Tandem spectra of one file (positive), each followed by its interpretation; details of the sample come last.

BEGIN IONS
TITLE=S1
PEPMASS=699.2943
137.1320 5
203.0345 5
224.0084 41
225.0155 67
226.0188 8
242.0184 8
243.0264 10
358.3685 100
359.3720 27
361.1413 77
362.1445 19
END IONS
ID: The ion is C42H44NaO8+. Likely class: Prenol lipids. Elutes at 463 s.
Peaks: 137.1320 = C10H17+; 203.0345 = C11H7O4+; 225.0155 = C11H6NaO4+; 243.0264 = C11H8NaO5+; 361.1413 = C21H22NaO4+

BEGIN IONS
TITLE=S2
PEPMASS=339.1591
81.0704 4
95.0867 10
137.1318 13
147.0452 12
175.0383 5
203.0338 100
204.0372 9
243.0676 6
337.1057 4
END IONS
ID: Tentative composition C21H23O4+. Another ion of the same compound would help confirm this. Elutes at 466 s.
Peaks: 81.0704 = C6H9+; 137.1318 = C10H17+; 175.0383 = C10H7O3+; 203.0338 = C11H7O4+

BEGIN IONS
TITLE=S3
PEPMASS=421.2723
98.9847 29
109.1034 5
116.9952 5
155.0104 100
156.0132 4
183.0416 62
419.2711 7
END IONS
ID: Tentative composition C21H42O6P+. Elutes at 470 s.
Peaks: 98.9847 = H4O4P+; 155.0104 = C3H8O5P+; 183.0416 = C5H12O5P+

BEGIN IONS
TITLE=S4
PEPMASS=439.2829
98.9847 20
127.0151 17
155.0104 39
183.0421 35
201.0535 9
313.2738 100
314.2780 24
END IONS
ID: Tentatively CCCCCCCCCCCCCCCC(=O)OCC(O)COP(=O)(O)OCC or a related isomer (C21H43O7P, [M+H]+). Likely class: Glycerophospholipids. Elutes at 472 s.
Peaks: 98.9847 = H4O4P+; 127.0151 = C2H8O4P+; 155.0104 = C3H8O5P+; 183.0421 = C5H12O5P+; 313.2738 = C19H37O3+
Structure candidates for C21H43O7P [M+H]+, most likely first: 0.69 CCCCCCCCCCCCCCCC(=O)OCC(O)COP(=O)(O)OCC; 0.07 CCCCCCCCCCCCCCCC(=O)OCC(O)COP(=O)(OC)OC; 0.24 none of these

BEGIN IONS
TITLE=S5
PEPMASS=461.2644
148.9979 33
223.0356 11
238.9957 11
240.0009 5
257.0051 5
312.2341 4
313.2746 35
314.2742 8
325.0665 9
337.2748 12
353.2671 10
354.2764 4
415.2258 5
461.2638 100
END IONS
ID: Tentatively CCCCCCCCCCCCCCCC(=O)OCC(O)COP(=O)(O)OCC or a related isomer (C21H43O7P, [M+Na]+). Likely class: Glycerophospholipids. Elutes at 473 s.
Peaks: 148.9979 = C2H7NaO4P+; 313.2746 = C19H37O3+; 353.2671 = C19H38NaO4+; 461.2638 = C21H43NaO7P+ precursor
Structure candidates for C21H43O7P [M+Na]+, most likely first: 0.63 CCCCCCCCCCCCCCCC(=O)OCC(O)COP(=O)(O)OCC; 0.37 none of these

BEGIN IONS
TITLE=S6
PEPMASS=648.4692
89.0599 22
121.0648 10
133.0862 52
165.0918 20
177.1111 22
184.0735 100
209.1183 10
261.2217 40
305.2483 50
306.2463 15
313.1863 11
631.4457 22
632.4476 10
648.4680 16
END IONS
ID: Low-mass fragments fit 165.0918 C10H13O2+, 133.0862 C6H13O3+, 121.0648 C8H9O+, 89.0599 C4H9O2+. Elutes at 480 s.

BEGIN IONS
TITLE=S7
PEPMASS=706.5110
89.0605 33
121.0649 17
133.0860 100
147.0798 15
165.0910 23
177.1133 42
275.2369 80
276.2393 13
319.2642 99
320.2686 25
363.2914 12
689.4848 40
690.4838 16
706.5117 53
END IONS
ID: C37H72NO11+; most likely C37H68O11 as [M+NH4]+. No structure assigned. Elutes at 492 s.
Peaks: 121.0649 = C8H9O+; 147.0798 = C10H11O+; 165.0910 = C10H13O2+; 275.2369 = C19H31O+; 319.2642 = C21H35O2+; 363.2914 = C26H37N+•; 689.4848 = C37H69O11+ loss of NH3; 706.5117 = C37H72NO11+ precursor
Structure candidates for C37H68O11 [M+NH4]+, most likely first: 0.15 CCCCCCCCCCCc1ccc(OCCOCCOCCOCCOCCOCCOCCOCCOCCOCCO)cc1 (in silico); 0.85 none of these

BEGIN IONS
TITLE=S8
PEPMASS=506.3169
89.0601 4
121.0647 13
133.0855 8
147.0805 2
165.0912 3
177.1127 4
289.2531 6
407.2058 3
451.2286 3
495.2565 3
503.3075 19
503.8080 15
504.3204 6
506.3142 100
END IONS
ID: Low-mass fragments fit 121.0647 C8H9O+, 89.0601 C4H9O2+. Elutes at 497 s.

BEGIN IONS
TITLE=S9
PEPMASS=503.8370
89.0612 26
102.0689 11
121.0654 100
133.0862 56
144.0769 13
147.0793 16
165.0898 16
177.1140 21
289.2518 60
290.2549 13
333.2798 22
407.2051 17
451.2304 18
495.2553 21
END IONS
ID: Low-mass fragments fit 144.0769 C5H10N3O2+, 133.0862 C6H13O3+, 121.0654 C8H9O+. Elutes at 497 s.

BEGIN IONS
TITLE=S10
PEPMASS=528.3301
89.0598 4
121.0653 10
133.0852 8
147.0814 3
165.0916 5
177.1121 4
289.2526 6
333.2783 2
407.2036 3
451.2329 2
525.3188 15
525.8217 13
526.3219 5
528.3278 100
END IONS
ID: Low-mass fragments fit 165.0916 C10H13O2+, 121.0653 C8H9O+, 89.0598 C4H9O2+. Elutes at 498 s.

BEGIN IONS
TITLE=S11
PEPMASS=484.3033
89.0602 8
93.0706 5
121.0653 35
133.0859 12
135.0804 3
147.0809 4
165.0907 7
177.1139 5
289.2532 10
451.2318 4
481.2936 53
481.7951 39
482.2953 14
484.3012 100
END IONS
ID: Low-mass fragments fit 135.0804 C9H11O+, 133.0859 C6H13O3+, 121.0653 C8H9O+, 93.0706 C7H9+, 89.0602 C4H9O2+. Elutes at 499 s.

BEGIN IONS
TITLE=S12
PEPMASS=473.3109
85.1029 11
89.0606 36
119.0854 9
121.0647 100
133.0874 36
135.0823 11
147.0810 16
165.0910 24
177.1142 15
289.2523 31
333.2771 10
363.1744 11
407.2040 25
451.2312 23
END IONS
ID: Low-mass fragments fit 121.0647 C8H9O+, 119.0854 C9H11+. Elutes at 500 s.

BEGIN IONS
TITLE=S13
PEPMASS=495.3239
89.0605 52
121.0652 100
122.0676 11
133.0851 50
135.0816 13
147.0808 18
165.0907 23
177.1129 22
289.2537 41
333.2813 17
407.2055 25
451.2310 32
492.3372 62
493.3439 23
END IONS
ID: Low-mass fragments fit 121.0652 C8H9O+. Elutes at 501 s.

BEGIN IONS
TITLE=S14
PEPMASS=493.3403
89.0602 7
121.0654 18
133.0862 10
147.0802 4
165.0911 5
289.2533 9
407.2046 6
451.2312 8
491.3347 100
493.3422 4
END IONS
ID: Low-mass fragments fit 133.0862 C6H13O3+, 121.0654 C8H9O+, 89.0602 C4H9O2+. Elutes at 501 s.

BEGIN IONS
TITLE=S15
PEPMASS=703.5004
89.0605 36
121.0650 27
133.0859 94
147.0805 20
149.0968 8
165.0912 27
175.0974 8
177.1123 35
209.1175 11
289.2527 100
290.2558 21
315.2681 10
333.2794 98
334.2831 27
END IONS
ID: C38H71O11+; most likely C38H70O11 as [M+H]+. No structure assigned. Elutes at 506 s.
Peaks: 121.0650 = C8H9O+; 147.0805 = C10H11O+; 149.0968 = C10H13O+; 165.0912 = C10H13O2+; 175.0974 = C8H15O4+; 209.1175 = C12H17O3+; 289.2527 = C20H33O+; 315.2681 = C22H35O+; 333.2794 = C22H37O2+
Structure candidates for C38H70O11 [M+H]+, most likely first: 0.15 CCCCCCCCCCCCc1ccc(OCCOCCOCCOCCOCCOCCOCCOCCOCCOCCO)cc1 (in silico); 0.85 none of these

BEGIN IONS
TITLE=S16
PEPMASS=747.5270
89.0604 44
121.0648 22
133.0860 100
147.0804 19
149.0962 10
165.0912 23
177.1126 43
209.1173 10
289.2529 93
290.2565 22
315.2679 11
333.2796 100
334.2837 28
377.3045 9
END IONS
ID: C40H75O12+; most likely C40H74O12 as [M+H]+. No structure assigned. Elutes at 506 s.
Peaks: 89.0604 = C4H9O2+; 121.0648 = C8H9O+; 133.0860 = C6H13O3+; 147.0804 = C10H11O+; 149.0962 = C10H13O+; 165.0912 = C10H13O2+; 177.1126 = C8H17O4+; 209.1173 = C12H17O3+; 289.2529 = C20H33O+; 315.2679 = C22H35O+; 333.2796 = C22H37O2+; 377.3045 = C24H41O3+
Structure candidates for C40H74O12 [M+H]+, most likely first: 0.18 CCCCCCCCCCCCc1ccc(OCCOCCOCCOCCOCCOCCOCCOCCOCCOCCOCCO)cc1 (in silico); 0.82 none of these

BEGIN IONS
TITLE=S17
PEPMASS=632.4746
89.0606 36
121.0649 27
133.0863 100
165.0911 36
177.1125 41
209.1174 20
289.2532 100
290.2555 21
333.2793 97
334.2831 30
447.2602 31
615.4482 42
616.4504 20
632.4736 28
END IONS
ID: Tentatively CCCCCCCCc1ccc(OCCOCCOCCOCCOCCOCCOCCOCCOCCCC)cc1 or a related isomer (C34H62O9, [M+NH4]+). Elutes at 511 s.
Peaks: 121.0649 = C8H9O+; 165.0911 = C10H13O2+; 209.1174 = C12H17O3+; 289.2532 = C20H33O+; 333.2793 = C22H37O2+; 447.2602 = C22H39O9+; 615.4482 = C34H63O9+ loss of NH3; 632.4736 = C34H66NO9+ precursor

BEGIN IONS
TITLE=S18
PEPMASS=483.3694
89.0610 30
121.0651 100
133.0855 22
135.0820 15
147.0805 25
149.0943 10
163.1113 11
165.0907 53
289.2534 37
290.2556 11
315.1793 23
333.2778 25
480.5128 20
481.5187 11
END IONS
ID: Tentatively CCCCCCCCCCCCc1ccc(OCCOCCOCCOCCOCCO)cc1 or a related isomer (C28H50O6, [M+H]+). Elutes at 517 s.
Peaks: 121.0651 = C8H9O+; 147.0805 = C10H11O+; 163.1113 = C11H15O+; 165.0907 = C10H13O2+; 289.2534 = C20H33O+; 315.1793 = C16H27O6+; 333.2778 = C22H37O2+
Structure candidates for C28H50O6 [M+H]+, most likely first: 0.53 CCCCCCCCCCCCc1ccc(OCCOCCOCCOCCOCCO)cc1; 0.47 none of these

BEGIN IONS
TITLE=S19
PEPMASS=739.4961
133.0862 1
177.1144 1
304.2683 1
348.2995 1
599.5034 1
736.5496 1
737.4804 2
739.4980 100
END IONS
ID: Tentative composition C39H72NaO11+. Another ion of the same compound would help confirm this. Elutes at 520 s.

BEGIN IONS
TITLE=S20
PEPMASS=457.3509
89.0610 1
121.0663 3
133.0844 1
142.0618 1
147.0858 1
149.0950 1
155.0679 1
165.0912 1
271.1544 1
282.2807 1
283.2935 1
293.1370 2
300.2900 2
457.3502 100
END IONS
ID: Tentative composition C24H50NaO6+. Another ion of the same compound would help confirm this. Elutes at 520 s.

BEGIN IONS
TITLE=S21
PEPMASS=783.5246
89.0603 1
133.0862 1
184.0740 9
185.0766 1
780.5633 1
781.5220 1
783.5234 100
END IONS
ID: Low-mass fragments fit 133.0862 C6H13O3+, 89.0603 C4H9O2+. Elutes at 523 s.

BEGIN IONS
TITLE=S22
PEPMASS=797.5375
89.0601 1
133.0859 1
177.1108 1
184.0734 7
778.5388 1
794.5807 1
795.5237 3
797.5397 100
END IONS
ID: Low-mass fragments fit 133.0859 C6H13O3+, 89.0601 C4H9O2+. Elutes at 534 s.

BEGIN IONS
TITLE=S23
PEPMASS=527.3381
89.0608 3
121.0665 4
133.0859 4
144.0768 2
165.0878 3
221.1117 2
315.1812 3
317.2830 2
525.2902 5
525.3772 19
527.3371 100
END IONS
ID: Low-mass fragments fit 144.0768 C5H10N3O2+, 133.0859 C6H13O3+. Elutes at 545 s.

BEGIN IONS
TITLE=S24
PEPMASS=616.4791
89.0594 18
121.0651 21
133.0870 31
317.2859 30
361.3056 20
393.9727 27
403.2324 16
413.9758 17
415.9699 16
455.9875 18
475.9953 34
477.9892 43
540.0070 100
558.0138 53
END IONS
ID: Low-mass fragments fit 121.0651 C8H9O+, 89.0594 C4H9O2+. Elutes at 546 s.

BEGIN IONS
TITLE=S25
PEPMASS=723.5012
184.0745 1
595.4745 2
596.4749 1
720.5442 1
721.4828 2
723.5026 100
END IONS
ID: Tentative composition C39H72NaO10+. Another ion of the same compound would help confirm this. Elutes at 552 s.

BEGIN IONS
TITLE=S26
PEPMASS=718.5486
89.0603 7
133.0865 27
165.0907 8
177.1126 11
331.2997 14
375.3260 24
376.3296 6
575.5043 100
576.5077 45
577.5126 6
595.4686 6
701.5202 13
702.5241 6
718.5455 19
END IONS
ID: Tentative composition C39H76NO10+. A better scan would help confirm this. Elutes at 554 s.
Peaks: 165.0907 = C10H13O2+; 331.2997 = C23H39O+; 375.3260 = C25H43O2+; 575.5043 = C37H67O4+; 701.5202 = C39H73O10+ loss of NH3; 718.5455 = C39H76NO10+ precursor

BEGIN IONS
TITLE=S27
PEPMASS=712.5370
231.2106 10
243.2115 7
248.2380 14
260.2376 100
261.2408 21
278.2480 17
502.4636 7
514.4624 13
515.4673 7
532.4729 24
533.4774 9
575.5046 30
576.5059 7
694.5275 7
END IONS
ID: A weak lead: HexCer 34:3;O3, C40H73NO9, [M+H]+. Elutes at 576 s.
Peaks: 231.2106 = C17H27+; 243.2115 = C18H27+; 248.2380 = C17H30N+; 260.2376 = C18H30N+; 278.2480 = C18H32NO+; 502.4636 = C33H60NO2+; 514.4624 = C34H60NO2+; 515.4673 = C31H63O5+; 532.4729 = C34H62NO3+; 575.5046 = C37H67O4+; 694.5275 = C40H72NO8+ loss of H2O

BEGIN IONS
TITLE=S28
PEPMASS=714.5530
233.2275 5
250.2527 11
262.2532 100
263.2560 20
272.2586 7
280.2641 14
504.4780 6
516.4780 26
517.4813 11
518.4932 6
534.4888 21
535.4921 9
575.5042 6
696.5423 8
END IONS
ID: A weak lead: HexCer 34:2;O3, C40H75NO9, [M+H]+. Elutes at 596 s.
Peaks: 233.2275 = C17H29+; 250.2527 = C17H32N+; 262.2532 = C18H32N+; 272.2586 = C16H34NO2+; 280.2641 = C18H34NO+; 504.4780 = C33H62NO2+; 516.4780 = C34H62NO2+; 518.4932 = C34H64NO2+; 534.4888 = C34H64NO3+; 575.5042 = C37H67O4+; 696.5423 = C40H74NO8+ loss of H2O

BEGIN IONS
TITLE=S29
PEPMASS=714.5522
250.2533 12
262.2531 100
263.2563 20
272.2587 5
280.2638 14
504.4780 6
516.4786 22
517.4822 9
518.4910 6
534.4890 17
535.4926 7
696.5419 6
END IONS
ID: A weak lead: HexCer 34:2;O3, C40H75NO9, [M+H]+. Elutes at 597 s.
Peaks: 250.2533 = C17H32N+; 262.2531 = C18H32N+; 272.2587 = C16H34NO2+; 280.2638 = C18H34NO+; 504.4780 = C33H62NO2+; 516.4786 = C34H62NO2+; 534.4890 = C34H64NO3+; 696.5419 = C40H74NO8+ loss of H2O

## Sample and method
Source given for the study: food metagenome
Acquired on: maXis
Sample metadata: method: C18 reverse phase UHPLC, ESI positive, Bruker maXis impact HD; material: Lemon_peel; extract: ethanol-water (19:1); setting: solid material, frozen; food category: food_source_plant
Dataset: GFOP - Food - Beverage - Data set 1
MassIVE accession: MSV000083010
